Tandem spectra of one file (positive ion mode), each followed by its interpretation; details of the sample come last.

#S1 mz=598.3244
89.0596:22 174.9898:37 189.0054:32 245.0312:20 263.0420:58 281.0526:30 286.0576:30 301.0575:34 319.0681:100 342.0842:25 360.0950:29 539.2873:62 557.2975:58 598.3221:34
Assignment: Fragments with one fitting formula: 89.0596 C4H9O2+. Formula: undetermined. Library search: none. Elutes at 515 s.

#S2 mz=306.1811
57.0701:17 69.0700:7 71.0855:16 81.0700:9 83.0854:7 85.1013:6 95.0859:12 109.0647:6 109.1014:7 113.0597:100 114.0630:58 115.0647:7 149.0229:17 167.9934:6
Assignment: Fragments with one fitting formula: 113.0597 C6H9O2+, 109.1014 C8H13+, 109.0647 C7H9O+, 95.0859 C7H11+, 85.1013 C6H13+, 83.0854 C6H11+, 81.0700 C6H9+, 71.0855 C5H11+, 69.0700 C5H9+, 57.0701 C4H9+. Formula: undetermined. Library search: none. Elutes at 520 s.

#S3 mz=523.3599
57.0701:2[C4H9+] 71.0855:2[C5H11+] 81.0697:2[C6H9+] 83.0856:2[C6H11+] 85.1012:1[C6H13+] 95.0855:3[C7H11+] 109.1011:2[C8H13+] 123.0417:2[C5H8NaO2+] 169.0475:2[C6H10NaO4+] 211.0940:5[C9H16NaO4+] 313.2740:1[C19H37O3+] 463.3019:2[C25H44NaO6+ (C3H8O lost)] 505.3432:2 523.3616:100[precursor]
Assignment: Best ion formula, uncertain: C28H52NaO7+. Elutes at 522 s.

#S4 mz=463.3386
57.0701:6[C4H9+] 69.0699:4[C5H9+] 71.0855:6[C5H11+] 83.0856:5[C6H11+] 85.1011:4[C6H13+] 95.0855:4[C7H11+] 97.1011:4[C7H13+] 137.0594:5[C8H9O2+] 177.0909:15[C11H13O2+] 179.0700:5[C10H11O3+] 383.3129:3[C21H44NaO4+ (C5H4O lost)] 403.3561:4 445.3684:12 463.3388:100[precursor]
Assignment: Best ion formula, uncertain: C26H48NaO5+. This ion alone may not settle the call. Elutes at 523 s.

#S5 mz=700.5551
57.0701:25[C4H9+] 71.0855:27[C5H11+] 73.0647:10[C4H9O+] 83.0854:8[C6H11+] 85.1011:21[C6H13+] 87.0440:9[C4H7O2+] 89.0596:100[C4H9O2+] 97.1011:10[C7H13+] 117.0910:8[C6H13O2+] 130.0860:9 133.0858:55[C6H13O3+] 177.1120:20[C8H17O4+] 313.3102:6[C20H41O2+] 683.5324:7
Assignment: Tentatively CCCCCCCCCCCCCCCCOCCOCCOCCOCCOCCOCCOCCOCCOCCOCCO or a related isomer (C36H74O11, [M+NH4]+). Likely class: Organooxygen compounds. Elutes at 520 s.
Candidates for C36H74O11 [M+NH4]+, with the chance of each: CCCCCCCCCCCCCCCCOCCOCCOCCOCCOCCOCCOCCOCCOCCOCCO (40%); something else (60%)

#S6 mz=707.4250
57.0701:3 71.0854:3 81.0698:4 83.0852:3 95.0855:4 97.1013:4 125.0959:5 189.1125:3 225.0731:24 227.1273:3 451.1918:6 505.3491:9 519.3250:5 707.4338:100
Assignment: Fragments with one fitting formula: 97.1013 C7H13+, 95.0855 C7H11+, 83.0852 C6H11+, 81.0698 C6H9+, 71.0854 C5H11+, 57.0701 C4H9+. Formula: undetermined. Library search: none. Elutes at 517 s.

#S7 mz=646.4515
71.0856:17[C5H11+] 83.0855:24[C6H11+] 95.0854:18[C7H11+] 97.1011:25[C7H13+] 111.0440:21[C6H7O2+] 125.0960:38 185.0808:42[C9H13O4+] 189.1120:39[C9H17O4+] 213.1119:40[C11H17O4+] 227.1274:100[C12H19O4+] 355.1747:20[C18H27O7+] 373.1848:33[C18H29O8+] 441.3208:30[C25H45O6+] 483.3674:78[C28H51O6+]
Assignment: Best ion formula, uncertain: C34H64NO10+. Elutes at 520 s.

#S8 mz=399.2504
55.0545:26[C4H7+] 57.0701:73[C4H9+] 69.0699:38[C5H9+] 71.0856:27[C5H11+] 83.0855:35[C6H11+] 95.0855:31[C7H11+] 97.0647:100[C6H9O+] 101.0960:30[C6H13O+] 109.1012:22[C8H13+] 115.0753:29[C6H11O2+] 199.0729:74[C6H16O5P+] 299.1613:36[C12H28O6P+] 311.2944:24 372.2061:25
Assignment: Tentatively Tri(butoxyethyl)phosphate, CCCCOCCOP(=O)(OCCOCCCC)OCCOCCCC (C18H39O7P, [M+H]+). A better scan would help confirm this. Elutes at 516 s.
Candidates for C18H39O7P [M+H]+, with the chance of each: Tri(butoxyethyl)phosphate, CCCCOCCOP(=O)(OCCOCCCC)OCCOCCCC (62%); tris[2-(2-methylpropoxy)ethyl] phosphate, CC(C)COCCOP(=O)(OCCOCC(C)C)OCCOCC(C)C (3%); tris(2-butan-2-yloxyethyl) phosphate, CCC(C)OCCOP(=O)(OCCOC(C)CC)OCCOC(C)CC (3%); something else (32%)

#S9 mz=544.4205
57.0702:37[C4H9+] 67.0544:40[C5H7+] 69.0701:30[C5H9+] 71.0856:35[C5H11+] 81.0698:56[C6H9+] 83.0854:39[C6H11+] 95.0490:51[C6H7O+] 95.0856:59[C7H11+] 99.0441:36[C5H7O2+] 109.1012:35[C8H13+] 133.1012:100[C10H13+] 149.0960:30[C10H13O+] 207.1013:36[C12H15O3+] 233.0762:93
Assignment: Best ion formula, uncertain: C30H58NO7+. Elutes at 516 s.

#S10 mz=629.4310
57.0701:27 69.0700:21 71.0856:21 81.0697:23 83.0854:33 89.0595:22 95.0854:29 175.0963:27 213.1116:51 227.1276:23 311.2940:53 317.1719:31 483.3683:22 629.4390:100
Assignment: Fragments with one fitting formula: 95.0854 C7H11+, 89.0595 C4H9O2+, 83.0854 C6H11+, 81.0697 C6H9+, 71.0856 C5H11+, 69.0700 C5H9+, 57.0701 C4H9+. Candidate ion formulas, none certain: C31H67O8P2+, score 0.26. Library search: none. Elutes at 518 s.

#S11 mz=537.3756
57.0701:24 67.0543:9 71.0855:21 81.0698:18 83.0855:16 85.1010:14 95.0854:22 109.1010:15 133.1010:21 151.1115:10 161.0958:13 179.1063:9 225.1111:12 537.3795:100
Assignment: Fragments with one fitting formula: 151.1115 C10H15O+, 133.1010 C10H13+, 109.1010 C8H13+, 95.0854 C7H11+, 85.1010 C6H13+, 83.0855 C6H11+, 81.0698 C6H9+, 71.0855 C5H11+, 67.0543 C5H7+, 57.0701 C4H9+. Formula: undetermined. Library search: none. Elutes at 517 s.

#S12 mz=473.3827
55.0545:25[C4H7+] 57.0701:43[C4H9+] 71.0855:37[C5H11+] 81.0699:29[C6H9+] 83.0854:35[C6H11+] 85.1011:26[C6H13+] 95.0854:34[C7H11+] 97.1011:63[C7H13+] 109.1011:23[C8H13+] 125.0960:44 217.1433:56[C11H21O4+] 239.2369:25[C16H31O+] 313.2734:79[C19H37O3+] 455.3726:100[C27H51O5+ (H2O lost)]
Assignment: Best ion formula, uncertain: C27H53O6+. Elutes at 519 s.

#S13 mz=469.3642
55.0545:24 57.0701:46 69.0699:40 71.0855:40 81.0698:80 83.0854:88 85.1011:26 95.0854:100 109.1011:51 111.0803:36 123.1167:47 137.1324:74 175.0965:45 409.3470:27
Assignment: Fragments with one fitting formula: 137.1324 C10H17+, 123.1167 C9H15+, 111.0803 C7H11O+, 109.1011 C8H13+, 95.0854 C7H11+, 85.1011 C6H13+, 83.0854 C6H11+, 81.0698 C6H9+, 71.0855 C5H11+, 69.0699 C5H9+, 57.0701 C4H9+, 55.0545 C4H7+. Candidate ion formulas, none certain: C26H49N2O5+, score 0.26. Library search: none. Elutes at 515 s.

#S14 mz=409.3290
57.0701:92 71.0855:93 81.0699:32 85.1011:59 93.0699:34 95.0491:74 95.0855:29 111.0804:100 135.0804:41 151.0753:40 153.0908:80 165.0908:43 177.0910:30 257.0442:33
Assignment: Fragments with one fitting formula: 151.0753 C9H11O2+, 135.0804 C9H11O+, 111.0804 C7H11O+, 95.0855 C7H11+, 95.0491 C6H7O+, 93.0699 C7H9+, 85.1011 C6H13+, 81.0699 C6H9+, 71.0855 C5H11+, 57.0701 C4H9+. Formula: undetermined. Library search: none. Elutes at 522 s.

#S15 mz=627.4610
57.0701:16[C4H9+] 71.0855:17[C5H11+] 81.0698:17[C6H9+] 83.0855:15[C6H11+] 89.0595:16 95.0855:30[C7H11+] 107.0855:14[C8H11+] 109.1011:22[C8H13+] 121.1011:14[C9H13+] 147.1167:15[C11H15+] 149.1326:16[C11H17+] 161.1323:20[C12H17+] 439.3569:100[C30H47O2+] 440.3597:16
Assignment: Likely formula C39H62O6 ([M+H]+, ion C39H63O6+). A better scan would help confirm this. Elutes at 520 s.
Candidates for C39H62O6 [M+H]+, with the chance of each: C=C(C)C1CCC2(C(=O)OCC)CCC3(C)C(CCC4C5(C)CCC(OC(=O)CC(C)(C)CC(=O)O)C(C)(C)C5CCC43C)C12 (6%); C=C(C)C1CCC2(C(=O)OCCC)CCC3(C)C(CCC4C5(C)CCC(OC(=O)CC(C)(C)C(=O)O)C(C)(C)C5CCC43C)C12 (5%); CC1(C)CCC2(C(=O)O)CCC3(C)C(=CCC4C5(C)CCC(OC(=O)CCCCCCCC(=O)O)C(C)(C)C5CCC43C)C2C1 (in silico) (3%); something else (86%)

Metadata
Source given for the study: built environment
Instrument: Q Exactive
Material: plastic surface swab
Setting: research building
Extract: 50% ethanol
Method: C18 positive ESI Q Exactive Plus
Surface location: buildingMap
Project: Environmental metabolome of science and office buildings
